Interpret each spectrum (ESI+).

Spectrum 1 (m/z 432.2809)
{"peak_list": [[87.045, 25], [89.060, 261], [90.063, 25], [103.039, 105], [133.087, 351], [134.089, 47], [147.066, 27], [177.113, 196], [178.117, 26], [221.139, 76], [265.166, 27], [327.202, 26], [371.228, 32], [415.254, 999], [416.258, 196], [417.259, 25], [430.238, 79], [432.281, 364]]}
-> [M+NH4]+ of C18H38O10, probably Nonaethylene glycol, OCCOCCOCCOCCOCCOCCOCCOCCOCCO. Class: Organooxygen compounds. Confidence 0.86. RT = 2.6 min.
Peak assignments: 432.281: precursor | 415.254: C18H39O10+ | 221.139: C10H21O5+ | 177.113: C8H17O4+ | 103.039: C4H7O3+ | 89.060: C4H9O2+
Chance of each structure for C18H38O10 [M+NH4]+: Nonaethylene glycol, OCCOCCOCCOCCOCCOCCOCCOCCOCCO, p=86% | something else, p=14%

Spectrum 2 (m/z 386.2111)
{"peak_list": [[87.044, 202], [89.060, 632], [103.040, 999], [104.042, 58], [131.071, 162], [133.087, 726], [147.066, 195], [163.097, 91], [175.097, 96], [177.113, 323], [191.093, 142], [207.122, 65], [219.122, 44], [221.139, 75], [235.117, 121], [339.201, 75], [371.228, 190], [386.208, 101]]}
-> Probably not a sample metabolite as such: magnesium adduct ion, MgC13H34N2O9+. Confidence 0.74. RT = 2.5 min

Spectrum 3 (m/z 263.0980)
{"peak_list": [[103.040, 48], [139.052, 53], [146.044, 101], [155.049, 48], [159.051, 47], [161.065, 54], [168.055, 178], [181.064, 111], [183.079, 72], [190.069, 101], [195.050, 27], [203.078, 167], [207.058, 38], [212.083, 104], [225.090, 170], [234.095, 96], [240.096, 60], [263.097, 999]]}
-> Formula: undetermined. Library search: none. RT = 2.8 min

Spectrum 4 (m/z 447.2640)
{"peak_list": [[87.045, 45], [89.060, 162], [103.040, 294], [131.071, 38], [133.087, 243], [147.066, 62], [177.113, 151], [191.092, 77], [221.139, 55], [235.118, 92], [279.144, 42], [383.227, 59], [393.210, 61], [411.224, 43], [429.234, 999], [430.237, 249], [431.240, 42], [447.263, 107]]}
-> Fragments with one fitting formula: 103.040 C4H7O3+, 89.060 C4H9O2+. Commonly read as 89.060 (polyethylene glycol unit), though other structures fit. Formula: undetermined. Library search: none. RT = 2.6 min

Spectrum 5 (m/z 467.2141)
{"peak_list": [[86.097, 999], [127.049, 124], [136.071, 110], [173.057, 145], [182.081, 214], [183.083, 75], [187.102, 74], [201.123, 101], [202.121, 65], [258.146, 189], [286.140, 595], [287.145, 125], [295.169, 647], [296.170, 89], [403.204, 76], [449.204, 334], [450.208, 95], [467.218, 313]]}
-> Best ion formula, uncertain: C21H31N4O8+. Confidence 0.63. RT = 2.4 min.
Peak assignments: 467.218: precursor | 449.204: C21H29N4O7+ | 286.140: C12H20N3O5+ | 202.121: C13H16NO+ | 201.123: C9H17N2O3+ | 182.081: C9H12NO3+ | 173.057: C9H7N3O+• | 136.071: C3H10N3O3+ | 127.049: C5H7N2O2+ | 86.097: C5H12N+

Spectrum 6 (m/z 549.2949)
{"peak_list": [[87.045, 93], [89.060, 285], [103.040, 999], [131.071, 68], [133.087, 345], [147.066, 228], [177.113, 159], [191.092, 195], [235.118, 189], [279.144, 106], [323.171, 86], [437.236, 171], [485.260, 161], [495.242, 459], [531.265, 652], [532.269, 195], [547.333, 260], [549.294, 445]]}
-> Fragments with one fitting formula: 131.071 C6H11O3+, 103.040 C4H7O3+, 89.060 C4H9O2+. Commonly read as 89.060 (polyethylene glycol unit), though other structures fit. Formula: undetermined. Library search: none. RT = 2.9 min

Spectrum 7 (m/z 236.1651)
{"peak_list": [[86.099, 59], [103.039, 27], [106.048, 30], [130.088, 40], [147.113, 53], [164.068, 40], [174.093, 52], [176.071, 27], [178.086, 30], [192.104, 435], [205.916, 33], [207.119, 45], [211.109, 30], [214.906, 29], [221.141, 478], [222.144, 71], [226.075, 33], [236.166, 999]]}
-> Composition C14H22NO2+; not identified further. RT = 2.4 min

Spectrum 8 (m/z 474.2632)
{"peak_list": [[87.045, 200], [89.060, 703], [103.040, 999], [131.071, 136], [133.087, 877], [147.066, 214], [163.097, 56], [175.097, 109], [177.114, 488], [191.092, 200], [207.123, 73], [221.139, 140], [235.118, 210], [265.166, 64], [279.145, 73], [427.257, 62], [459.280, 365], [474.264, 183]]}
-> Fragments with one fitting formula: 131.071 C6H11O3+, 103.040 C4H7O3+, 89.060 C4H9O2+, 87.045 C4H7O2+. Commonly read as 89.060 (polyethylene glycol unit), though other structures fit. Formula: undetermined. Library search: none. RT = 2.7 min

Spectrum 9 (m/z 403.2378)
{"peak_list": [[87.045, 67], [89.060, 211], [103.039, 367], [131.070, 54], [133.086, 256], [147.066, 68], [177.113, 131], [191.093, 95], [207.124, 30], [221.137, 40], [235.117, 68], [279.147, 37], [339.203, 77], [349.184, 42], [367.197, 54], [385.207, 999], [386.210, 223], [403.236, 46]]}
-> Probably not a sample metabolite as such: magnesium adduct ion, MgC14H36N4O6Na+. Confidence 0.73. RT = 2.5 min

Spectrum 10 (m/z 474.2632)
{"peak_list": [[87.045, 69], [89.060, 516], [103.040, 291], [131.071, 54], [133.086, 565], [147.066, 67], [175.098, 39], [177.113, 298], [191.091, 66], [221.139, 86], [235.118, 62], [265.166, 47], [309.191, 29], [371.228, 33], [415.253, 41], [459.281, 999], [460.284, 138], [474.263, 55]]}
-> Fragments with one fitting formula: 131.071 C6H11O3+, 103.040 C4H7O3+, 89.060 C4H9O2+, 87.045 C4H7O2+. Commonly read as 89.060 (polyethylene glycol unit), though other structures fit. Formula: undetermined. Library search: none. RT = 2.7 min

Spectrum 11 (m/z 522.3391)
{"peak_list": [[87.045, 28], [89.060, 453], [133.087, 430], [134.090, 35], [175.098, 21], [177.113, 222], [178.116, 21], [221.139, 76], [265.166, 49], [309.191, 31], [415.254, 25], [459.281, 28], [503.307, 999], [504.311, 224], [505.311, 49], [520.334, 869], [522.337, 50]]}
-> Fragments with one fitting formula: 89.060 C4H9O2+. Commonly read as 89.060 (polyethylene glycol unit), though other structures fit. Formula: undetermined. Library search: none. RT = 2.8 min

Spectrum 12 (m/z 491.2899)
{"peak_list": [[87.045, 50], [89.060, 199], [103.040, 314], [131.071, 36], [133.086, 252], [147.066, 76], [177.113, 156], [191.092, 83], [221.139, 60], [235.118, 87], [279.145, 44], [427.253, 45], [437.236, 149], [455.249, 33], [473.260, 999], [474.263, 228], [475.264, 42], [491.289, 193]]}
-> Fragments with one fitting formula: 103.040 C4H7O3+, 89.060 C4H9O2+. Commonly read as 89.060 (polyethylene glycol unit), though other structures fit. Formula: undetermined. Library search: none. RT = 2.7 min

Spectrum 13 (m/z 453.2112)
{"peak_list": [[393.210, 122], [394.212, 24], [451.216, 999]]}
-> Best ion formula, uncertain: C18H38KO10+. This ion alone may not settle the call. Much of the strong signal is not assigned to this ion. RT = 2.6 min

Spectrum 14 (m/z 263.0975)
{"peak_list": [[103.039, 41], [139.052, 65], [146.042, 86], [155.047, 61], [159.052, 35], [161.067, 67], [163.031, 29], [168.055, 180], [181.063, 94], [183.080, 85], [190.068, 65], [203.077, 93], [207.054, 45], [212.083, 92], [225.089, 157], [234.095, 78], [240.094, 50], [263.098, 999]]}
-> Precursor loses C2H4O2 to 203.077. Formula: undetermined. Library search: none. RT = 2.8 min

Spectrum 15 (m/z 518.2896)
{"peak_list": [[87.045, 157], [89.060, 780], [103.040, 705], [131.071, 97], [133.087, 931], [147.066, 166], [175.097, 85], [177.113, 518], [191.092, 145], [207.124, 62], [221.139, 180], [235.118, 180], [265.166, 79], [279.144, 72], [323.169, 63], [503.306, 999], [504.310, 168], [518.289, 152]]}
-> Fragments with one fitting formula: 131.071 C6H11O3+, 103.040 C4H7O3+, 89.060 C4H9O2+, 87.045 C4H7O2+. Commonly read as 89.060 (polyethylene glycol unit), though other structures fit. Formula: undetermined. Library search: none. RT = 2.8 min

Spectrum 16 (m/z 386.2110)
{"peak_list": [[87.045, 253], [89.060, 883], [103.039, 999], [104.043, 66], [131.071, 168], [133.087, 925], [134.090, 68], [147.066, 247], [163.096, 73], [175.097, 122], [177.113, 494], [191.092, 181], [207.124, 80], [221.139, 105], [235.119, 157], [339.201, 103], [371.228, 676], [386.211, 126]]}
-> Probably not a sample metabolite as such: magnesium adduct ion, MgC13H34N2O9+. Confidence 0.74. RT = 2.5 min

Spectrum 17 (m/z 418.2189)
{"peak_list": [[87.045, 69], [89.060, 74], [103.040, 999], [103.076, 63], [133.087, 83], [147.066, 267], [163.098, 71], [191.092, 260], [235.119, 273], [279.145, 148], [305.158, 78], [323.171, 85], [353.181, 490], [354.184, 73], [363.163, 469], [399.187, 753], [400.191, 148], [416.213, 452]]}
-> Fragments with one fitting formula: 103.076 C5H11O2+, 103.040 C4H7O3+, 89.060 C4H9O2+, 87.045 C4H7O2+. Formula: undetermined. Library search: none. RT = 2.6 min

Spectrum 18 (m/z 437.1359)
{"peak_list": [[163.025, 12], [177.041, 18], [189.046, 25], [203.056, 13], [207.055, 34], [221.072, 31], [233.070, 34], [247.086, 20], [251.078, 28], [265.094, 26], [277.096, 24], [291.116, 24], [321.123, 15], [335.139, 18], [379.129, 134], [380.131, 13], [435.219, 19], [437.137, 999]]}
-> Reads as metal adduct ion. Confidence 0.59. RT = 2.6 min

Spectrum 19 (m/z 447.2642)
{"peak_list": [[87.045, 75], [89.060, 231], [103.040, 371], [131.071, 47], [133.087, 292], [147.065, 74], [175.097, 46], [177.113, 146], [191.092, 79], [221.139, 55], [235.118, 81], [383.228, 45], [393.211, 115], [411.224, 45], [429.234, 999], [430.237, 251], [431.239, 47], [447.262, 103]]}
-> Fragments with one fitting formula: 103.040 C4H7O3+, 89.060 C4H9O2+, 87.045 C4H7O2+. Commonly read as 89.060 (polyethylene glycol unit), though other structures fit. Formula: undetermined. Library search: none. RT = 2.6 min

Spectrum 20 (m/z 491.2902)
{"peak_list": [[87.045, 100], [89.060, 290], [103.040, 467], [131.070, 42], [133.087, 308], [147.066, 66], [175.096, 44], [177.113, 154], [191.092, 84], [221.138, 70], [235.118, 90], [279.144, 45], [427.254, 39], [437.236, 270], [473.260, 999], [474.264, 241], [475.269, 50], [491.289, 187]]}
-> Best ion formula, uncertain: C28H44O5P+. This spectrum alone may not be enough to confirm it. RT = 2.7 min

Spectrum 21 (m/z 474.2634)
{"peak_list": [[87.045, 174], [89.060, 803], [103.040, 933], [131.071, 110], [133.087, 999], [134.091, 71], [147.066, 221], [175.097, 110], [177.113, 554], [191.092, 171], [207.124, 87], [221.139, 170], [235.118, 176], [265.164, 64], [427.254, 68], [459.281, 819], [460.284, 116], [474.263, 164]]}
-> Fragments with one fitting formula: 131.071 C6H11O3+, 103.040 C4H7O3+, 89.060 C4H9O2+, 87.045 C4H7O2+. Commonly read as 89.060 (polyethylene glycol unit), though other structures fit. Formula: undetermined. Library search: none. RT = 2.7 min

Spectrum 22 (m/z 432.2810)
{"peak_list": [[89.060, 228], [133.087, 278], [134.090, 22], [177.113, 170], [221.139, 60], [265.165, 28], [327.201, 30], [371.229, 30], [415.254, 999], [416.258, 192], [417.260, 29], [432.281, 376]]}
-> [M+NH4]+ of C18H38O10, probably Nonaethylene glycol, OCCOCCOCCOCCOCCOCCOCCOCCOCCO. Confidence 0.87. RT = 2.6 min.
Peak assignments: 432.281: precursor | 415.254: C18H39O10+ | 221.139: C10H21O5+ | 177.113: C8H17O4+ | 89.060: C4H9O2+
Chance of each structure for C18H38O10 [M+NH4]+: Nonaethylene glycol, OCCOCCOCCOCCOCCOCCOCCOCCOCCO, p=87% | something else, p=13%

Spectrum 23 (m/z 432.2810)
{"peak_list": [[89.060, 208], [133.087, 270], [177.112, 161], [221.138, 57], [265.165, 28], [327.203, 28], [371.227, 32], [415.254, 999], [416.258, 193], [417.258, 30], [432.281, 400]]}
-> [M+NH4]+ of C18H38O10, probably Nonaethylene glycol, OCCOCCOCCOCCOCCOCCOCCOCCOCCO. Confidence 0.87. RT = 2.6 min.
Peak assignments: 432.281: precursor | 415.254: C18H39O10+ | 221.138: C10H21O5+ | 177.112: C8H17O4+ | 89.060: C4H9O2+
Chance of each structure for C18H38O10 [M+NH4]+: Nonaethylene glycol, OCCOCCOCCOCCOCCOCCOCCOCCOCCO, p=87% | something else, p=13%

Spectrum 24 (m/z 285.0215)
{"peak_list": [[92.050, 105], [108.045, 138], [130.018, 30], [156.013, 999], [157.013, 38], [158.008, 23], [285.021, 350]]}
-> Composition C10H10ClN4O2S+; not identified further. This scan alone may not settle the call. RT = 2.8 min

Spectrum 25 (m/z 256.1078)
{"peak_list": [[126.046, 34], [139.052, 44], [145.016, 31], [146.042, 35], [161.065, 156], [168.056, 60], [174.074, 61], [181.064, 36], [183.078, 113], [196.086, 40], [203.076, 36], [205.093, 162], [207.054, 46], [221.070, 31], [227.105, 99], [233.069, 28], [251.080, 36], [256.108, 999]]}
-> Precursor loses H2O + NH3 to 221.070, C2H4O2 to 196.086. Formula: undetermined. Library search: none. RT = 2.7 min

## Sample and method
Species: Homo sapiens
Mass spectrometer: maXis impact HD
Method: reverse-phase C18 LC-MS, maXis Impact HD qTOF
Extract: 90% ethanol-water
Material: stool (fecal swab)
Data set: American Gut Phase 1 - Metabolomics
Keywords: human, stool, fecal, metabolome
MassIVE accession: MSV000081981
